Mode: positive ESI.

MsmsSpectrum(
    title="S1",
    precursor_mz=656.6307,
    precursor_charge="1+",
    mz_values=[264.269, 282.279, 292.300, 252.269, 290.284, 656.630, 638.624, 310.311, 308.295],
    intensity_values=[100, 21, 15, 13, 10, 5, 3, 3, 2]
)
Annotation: Ion formula probably C44H82NO2+. RT 64.5 min.
Fragment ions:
  252.269 C17H34N+
  264.269 C18H34N+
  282.279 C18H36NO+
  290.284 C20H36N+
  292.300 C20H38N+
  656.630 C44H82NO2+ precursor

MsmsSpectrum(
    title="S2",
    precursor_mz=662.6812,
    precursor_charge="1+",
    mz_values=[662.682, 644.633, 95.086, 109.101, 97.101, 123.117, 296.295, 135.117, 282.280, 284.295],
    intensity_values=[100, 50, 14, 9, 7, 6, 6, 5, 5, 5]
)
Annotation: Likely inorganic or metal-containing ion. A better scan would help confirm this. RT 64.5 min.

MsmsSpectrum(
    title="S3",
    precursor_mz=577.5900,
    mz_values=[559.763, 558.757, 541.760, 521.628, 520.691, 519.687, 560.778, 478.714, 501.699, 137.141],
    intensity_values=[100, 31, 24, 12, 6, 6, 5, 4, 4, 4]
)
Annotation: Ion formula probably C39H77O2+. A better scan would help confirm this. RT 64.5 min.

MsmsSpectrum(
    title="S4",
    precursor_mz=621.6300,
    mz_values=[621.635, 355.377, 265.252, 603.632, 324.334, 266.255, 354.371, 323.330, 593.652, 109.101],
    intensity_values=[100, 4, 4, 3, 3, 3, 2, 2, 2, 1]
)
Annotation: Small ions: 109.101 C8H13+. Formula: undetermined. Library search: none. RT 64.5 min.

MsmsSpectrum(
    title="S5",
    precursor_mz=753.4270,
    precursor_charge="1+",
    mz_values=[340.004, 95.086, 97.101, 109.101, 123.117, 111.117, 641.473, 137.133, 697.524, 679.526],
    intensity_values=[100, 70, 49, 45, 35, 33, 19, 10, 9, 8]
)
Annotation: Small ions: 137.133 C10H17+, 123.117 C9H15+, 111.117 C8H15+, 109.101 C8H13+, 97.101 C7H13+, 95.086 C7H11+. Formula: undetermined. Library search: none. RT 64.6 min.

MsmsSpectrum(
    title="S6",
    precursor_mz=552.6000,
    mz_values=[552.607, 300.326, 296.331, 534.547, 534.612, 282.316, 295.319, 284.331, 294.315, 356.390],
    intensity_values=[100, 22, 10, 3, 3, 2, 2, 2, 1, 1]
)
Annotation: Likely inorganic or metal-containing ion. A better scan would help confirm this. RT 64.6 min.

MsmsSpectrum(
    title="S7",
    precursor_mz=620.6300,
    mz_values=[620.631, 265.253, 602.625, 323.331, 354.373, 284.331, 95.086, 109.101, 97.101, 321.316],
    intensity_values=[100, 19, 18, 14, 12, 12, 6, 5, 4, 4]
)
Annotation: Ranked ion formulas (unconfirmed): C41H82NO2+ (97% of fragment height). Under C41H82NO2+: assigned ions: 602.625 C41H80NO+, 354.373 C23H48NO+, 323.331 C22H43O+, 321.316 C22H41O+, 284.331 C19H42N+, 265.253 C18H33O+, 109.101 C8H13+, 97.101 C7H13+, 95.086 C7H11+. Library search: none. RT 64.7 min.

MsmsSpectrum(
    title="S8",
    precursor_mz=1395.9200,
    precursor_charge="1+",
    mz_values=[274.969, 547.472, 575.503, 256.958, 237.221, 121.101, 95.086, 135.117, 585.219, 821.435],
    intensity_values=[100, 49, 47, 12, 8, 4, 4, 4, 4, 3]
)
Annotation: Ion C75H138NaO17P2+, likely [M+Na]+ of C75H138O17P2; structure open. Class: Glycerophospholipids. RT 64.8 min.
Fragment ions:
  95.086 C7H11+
  121.101 C9H13+
  237.221 C16H29O+
  256.958 C3H8NaO8P2+
  274.969 C3H10NaO9P2+

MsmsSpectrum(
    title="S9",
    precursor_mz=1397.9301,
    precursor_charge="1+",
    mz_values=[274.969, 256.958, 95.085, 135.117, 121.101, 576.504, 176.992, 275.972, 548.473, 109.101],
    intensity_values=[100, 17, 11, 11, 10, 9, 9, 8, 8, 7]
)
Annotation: A weak lead: CL 66:4, C75H138O17P2, [M+Na]+. What was isolated is the M+2 isotope of that ion. RT 64.9 min.

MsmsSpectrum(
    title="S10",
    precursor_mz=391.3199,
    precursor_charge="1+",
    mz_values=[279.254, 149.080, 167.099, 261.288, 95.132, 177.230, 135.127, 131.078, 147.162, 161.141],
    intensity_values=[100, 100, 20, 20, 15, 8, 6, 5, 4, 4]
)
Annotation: Ion formula C25H43O3+; adduct and structure open. A better scan would help confirm this. Some main peaks are unassigned, so the spectrum may be mixed. RT 65.0 min.

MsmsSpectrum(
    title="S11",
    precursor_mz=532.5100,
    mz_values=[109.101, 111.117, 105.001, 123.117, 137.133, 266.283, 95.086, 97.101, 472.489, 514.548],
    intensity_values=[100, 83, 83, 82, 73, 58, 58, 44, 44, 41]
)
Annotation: Neutral losses: C2H4O2 to 472.489. Small ions: 137.133 C10H17+, 123.117 C9H15+, 111.117 C8H15+, 109.101 C8H13+, 97.101 C7H13+, 95.086 C7H11+. Formula: undetermined. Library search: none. RT 65.0 min.

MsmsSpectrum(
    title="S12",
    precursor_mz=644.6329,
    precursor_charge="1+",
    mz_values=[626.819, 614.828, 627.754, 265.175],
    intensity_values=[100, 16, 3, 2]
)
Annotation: Ion formula C43H82NO2+; adduct and structure open. A better scan would help confirm this. Some main peaks are unassigned, so the spectrum may be mixed. RT 65.1 min.

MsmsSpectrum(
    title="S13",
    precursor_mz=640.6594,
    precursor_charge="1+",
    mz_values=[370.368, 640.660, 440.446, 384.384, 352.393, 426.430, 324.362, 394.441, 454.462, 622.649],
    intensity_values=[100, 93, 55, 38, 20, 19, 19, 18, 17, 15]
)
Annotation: Ion formula probably C41H86NO3+. RT 65.1 min.
Fragment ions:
  324.362 C22H46N+
  352.393 C24H50N+
  370.368 C23H48NO2+
  384.384 C24H50NO2+
  394.441 C27H56N+
  426.430 C27H56NO2+
  440.446 C28H58NO2+
  454.462 C29H60NO2+
  622.649 C41H84NO2+
  640.660 C41H86NO3+ precursor

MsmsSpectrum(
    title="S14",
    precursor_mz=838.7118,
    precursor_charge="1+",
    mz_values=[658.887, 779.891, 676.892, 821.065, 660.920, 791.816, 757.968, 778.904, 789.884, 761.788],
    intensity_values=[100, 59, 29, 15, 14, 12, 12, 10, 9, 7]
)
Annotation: Ion formula C50H96NO8+; adduct and structure open. A better scan would help confirm this. Some main peaks are unassigned, so the spectrum may be mixed. RT 65.3 min.

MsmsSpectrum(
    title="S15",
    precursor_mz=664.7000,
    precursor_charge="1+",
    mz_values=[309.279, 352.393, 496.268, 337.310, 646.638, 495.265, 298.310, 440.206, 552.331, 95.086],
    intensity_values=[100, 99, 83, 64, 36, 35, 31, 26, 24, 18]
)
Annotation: Likely inorganic or metal-containing ion. A better scan would help confirm this. RT 65.4 min.

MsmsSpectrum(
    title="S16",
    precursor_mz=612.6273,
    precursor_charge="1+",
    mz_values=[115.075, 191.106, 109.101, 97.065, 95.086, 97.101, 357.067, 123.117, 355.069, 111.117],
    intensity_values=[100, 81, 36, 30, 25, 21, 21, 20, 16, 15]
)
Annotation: Small ions: 123.117 C9H15+, 111.117 C8H15+, 109.101 C8H13+, 97.101 C7H13+, 95.086 C7H11+. Ranked ion formulas (unconfirmed): C39H82NO3+ (77% of fragment height). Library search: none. RT 65.4 min.

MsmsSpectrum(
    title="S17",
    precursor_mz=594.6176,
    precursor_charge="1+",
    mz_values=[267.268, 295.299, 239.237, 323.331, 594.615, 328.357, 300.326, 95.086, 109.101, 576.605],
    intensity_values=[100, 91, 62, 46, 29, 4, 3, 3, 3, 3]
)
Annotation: Likely inorganic or metal-containing ion. A better scan would help confirm this. RT 65.5 min.

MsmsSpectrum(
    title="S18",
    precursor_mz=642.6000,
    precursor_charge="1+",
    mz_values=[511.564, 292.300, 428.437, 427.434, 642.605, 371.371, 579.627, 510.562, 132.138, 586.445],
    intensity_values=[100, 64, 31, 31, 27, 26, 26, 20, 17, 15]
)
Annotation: Ion formula probably C39H80NO5+. RT 65.5 min.

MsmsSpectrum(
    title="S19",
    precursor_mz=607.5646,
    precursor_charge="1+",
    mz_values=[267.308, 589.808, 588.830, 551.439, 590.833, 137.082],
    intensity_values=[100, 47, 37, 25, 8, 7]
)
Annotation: Ion formula C39H75O4+; adduct and structure open. A better scan would help confirm this. RT 65.5 min.

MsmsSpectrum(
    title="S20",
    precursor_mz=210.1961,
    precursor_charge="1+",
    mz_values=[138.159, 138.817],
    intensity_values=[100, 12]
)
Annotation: Ion formula C12H24N3+; adduct and structure open. A better scan would help confirm this. Some main peaks are unassigned, so the spectrum may be mixed. RT 65.6 min.

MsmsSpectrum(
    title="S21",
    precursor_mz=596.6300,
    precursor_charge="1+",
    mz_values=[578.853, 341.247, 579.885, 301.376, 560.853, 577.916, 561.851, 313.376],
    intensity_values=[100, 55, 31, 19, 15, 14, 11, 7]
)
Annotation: Likely inorganic or metal-containing ion. A better scan would help confirm this. RT 65.7 min.

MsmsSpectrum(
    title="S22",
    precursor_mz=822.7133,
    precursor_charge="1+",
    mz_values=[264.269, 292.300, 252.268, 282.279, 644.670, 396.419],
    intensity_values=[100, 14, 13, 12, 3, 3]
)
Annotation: A weak lead: HexCer 44:1;O2, C50H97NO8, [M+H-H2O]+. RT 65.7 min.
Fragment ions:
  252.268 C17H34N+
  264.269 C18H34N+
  282.279 C18H36NO+
  292.300 C20H38N+

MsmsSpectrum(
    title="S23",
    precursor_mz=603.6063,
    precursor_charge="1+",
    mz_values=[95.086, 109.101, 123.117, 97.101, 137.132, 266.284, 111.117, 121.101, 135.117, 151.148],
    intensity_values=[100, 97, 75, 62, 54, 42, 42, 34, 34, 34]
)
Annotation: Ranked ion formulas (unconfirmed): C41H79O2+ (90% of fragment height). Under C41H79O2+: peaks explained: 151.148 C11H19+, 137.132 C10H17+, 135.117 C10H15+, 123.117 C9H15+, 121.101 C9H13+, 111.117 C8H15+, 109.101 C8H13+, 97.101 C7H13+, 95.086 C7H11+. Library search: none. RT 65.8 min.

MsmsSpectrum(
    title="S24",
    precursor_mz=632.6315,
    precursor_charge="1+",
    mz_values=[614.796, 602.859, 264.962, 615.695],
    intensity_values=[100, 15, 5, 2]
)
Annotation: Ion formula C42H82NO2+; adduct and structure open. A better scan would help confirm this. Some main peaks are unassigned, so the spectrum may be mixed. RT 65.9 min.

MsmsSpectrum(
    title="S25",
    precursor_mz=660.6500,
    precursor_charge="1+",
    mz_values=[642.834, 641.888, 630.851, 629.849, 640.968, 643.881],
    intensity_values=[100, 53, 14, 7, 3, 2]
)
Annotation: Likely inorganic or metal-containing ion. RT 65.9 min.

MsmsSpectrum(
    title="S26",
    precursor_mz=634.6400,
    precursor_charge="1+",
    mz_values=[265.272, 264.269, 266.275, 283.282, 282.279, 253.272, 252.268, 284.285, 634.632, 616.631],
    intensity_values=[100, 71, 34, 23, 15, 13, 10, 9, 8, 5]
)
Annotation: Ion formula probably C42H82NO2+. What was isolated is the M+2 isotope of that ion. RT 66.0 min.

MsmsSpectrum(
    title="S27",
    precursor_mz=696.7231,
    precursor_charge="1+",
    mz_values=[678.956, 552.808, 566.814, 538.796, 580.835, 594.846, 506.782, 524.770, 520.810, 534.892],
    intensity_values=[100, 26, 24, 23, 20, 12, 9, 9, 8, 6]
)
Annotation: Likely inorganic or metal-containing ion. A better scan would help confirm this. RT 66.2 min.

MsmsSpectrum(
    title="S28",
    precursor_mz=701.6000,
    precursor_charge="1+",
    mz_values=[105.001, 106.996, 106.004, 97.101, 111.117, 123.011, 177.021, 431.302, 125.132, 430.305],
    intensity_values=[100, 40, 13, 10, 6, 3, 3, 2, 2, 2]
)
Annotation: Small ions: 111.117 C8H15+, 97.101 C7H13+. Formula: undetermined. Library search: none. RT 66.2 min.

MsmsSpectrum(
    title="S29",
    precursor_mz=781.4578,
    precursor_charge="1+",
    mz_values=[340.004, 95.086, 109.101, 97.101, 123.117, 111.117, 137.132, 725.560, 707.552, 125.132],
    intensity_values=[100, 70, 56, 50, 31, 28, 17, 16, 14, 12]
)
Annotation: Small ions: 137.132 C10H17+, 125.132 C9H17+, 123.117 C9H15+, 111.117 C8H15+, 109.101 C8H13+, 97.101 C7H13+, 95.086 C7H11+. Formula: undetermined. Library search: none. RT 66.2 min.

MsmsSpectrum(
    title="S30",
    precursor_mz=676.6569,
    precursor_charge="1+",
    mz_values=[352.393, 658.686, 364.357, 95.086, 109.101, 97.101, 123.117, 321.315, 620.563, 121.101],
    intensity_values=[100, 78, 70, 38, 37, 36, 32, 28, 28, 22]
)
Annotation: Ion C44H86NO3+, likely [M+H]+ of C44H85NO3; structure open. Class: Sphingolipids. RT 66.2 min.
Fragment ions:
  95.086 C7H11+
  97.101 C7H13+
  109.101 C8H13+
  121.101 C9H13+
  123.117 C9H15+
  321.315 C22H41O+
  352.393 C24H50N+
  364.357 C24H46NO+

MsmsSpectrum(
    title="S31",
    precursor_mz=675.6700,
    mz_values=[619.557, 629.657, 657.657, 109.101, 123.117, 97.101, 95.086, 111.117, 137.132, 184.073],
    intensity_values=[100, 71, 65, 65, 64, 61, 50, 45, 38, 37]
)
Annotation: Small ions: 137.132 C10H17+, 123.117 C9H15+, 111.117 C8H15+, 109.101 C8H13+, 97.101 C7H13+, 95.086 C7H11+. Formula: undetermined. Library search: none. RT 66.4 min.

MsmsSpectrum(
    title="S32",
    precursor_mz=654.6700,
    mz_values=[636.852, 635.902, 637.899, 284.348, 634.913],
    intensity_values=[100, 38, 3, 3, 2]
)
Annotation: Ion formula probably C42H86NO3+. What was isolated is the M+2 isotope of that ion. RT 66.5 min.

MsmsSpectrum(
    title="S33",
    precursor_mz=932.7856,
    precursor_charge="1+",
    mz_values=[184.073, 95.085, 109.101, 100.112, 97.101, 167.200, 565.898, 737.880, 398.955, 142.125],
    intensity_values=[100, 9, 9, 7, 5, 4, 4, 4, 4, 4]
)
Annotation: Small ions: 109.101 C8H13+, 100.112 C6H14N+, 95.085 C7H11+. Formula: undetermined. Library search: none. RT 66.5 min.

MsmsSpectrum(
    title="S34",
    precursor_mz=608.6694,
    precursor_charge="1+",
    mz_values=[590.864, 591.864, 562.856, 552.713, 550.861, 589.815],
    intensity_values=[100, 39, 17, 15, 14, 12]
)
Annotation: Ion formula probably C41H86NO+. RT 66.5 min.

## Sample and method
Source: Homo sapiens
Mass spectrometer: LTQ Orbitrap Velos
Study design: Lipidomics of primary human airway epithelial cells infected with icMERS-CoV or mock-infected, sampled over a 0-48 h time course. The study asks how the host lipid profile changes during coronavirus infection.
Material: primary human airway epithelial cells
Method: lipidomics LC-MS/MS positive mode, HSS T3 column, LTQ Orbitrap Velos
Treatment: icMERS-CoV infection
Time: 24 h
Data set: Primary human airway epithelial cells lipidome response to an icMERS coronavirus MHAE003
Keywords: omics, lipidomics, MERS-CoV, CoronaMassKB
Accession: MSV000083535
